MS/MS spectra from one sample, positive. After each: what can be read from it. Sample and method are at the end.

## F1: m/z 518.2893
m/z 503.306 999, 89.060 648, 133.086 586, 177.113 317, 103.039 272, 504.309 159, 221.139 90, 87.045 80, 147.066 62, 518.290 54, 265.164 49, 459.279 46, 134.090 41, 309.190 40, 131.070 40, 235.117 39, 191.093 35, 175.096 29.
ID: By mass alone: 103.039 C4H7O3+, 89.060 C4H9O2+, 87.045 C4H7O2+. Possible markers: 89.060 (polyethylene glycol unit). Elutes at 170 s.

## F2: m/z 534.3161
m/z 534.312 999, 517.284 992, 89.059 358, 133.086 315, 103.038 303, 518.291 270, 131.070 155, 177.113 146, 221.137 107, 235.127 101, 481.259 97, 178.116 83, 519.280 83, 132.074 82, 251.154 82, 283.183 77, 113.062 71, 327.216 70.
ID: By mass alone: 131.070 C6H11O3+, 89.059 C4H9O2+. Possible markers: 89.059 (polyethylene glycol unit). Elutes at 172 s.

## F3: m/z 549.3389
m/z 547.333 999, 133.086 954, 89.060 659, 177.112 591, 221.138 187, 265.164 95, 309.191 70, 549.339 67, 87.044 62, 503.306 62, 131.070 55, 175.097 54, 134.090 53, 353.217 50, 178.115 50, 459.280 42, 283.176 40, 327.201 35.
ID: By mass alone: 131.070 C6H11O3+, 89.060 C4H9O2+, 87.044 C4H7O2+. Possible markers: 89.060 (polyethylene glycol unit). Elutes at 173 s.

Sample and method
Organism: Homo sapiens
Mass spectrometer: maXis impact HD
Extract: 90% ethanol-water
Method: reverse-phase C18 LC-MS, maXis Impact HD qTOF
Material: stool (fecal swab)
Dataset: American Gut Phase 1 - Metabolomics
Tags: human, stool, fecal, metabolome
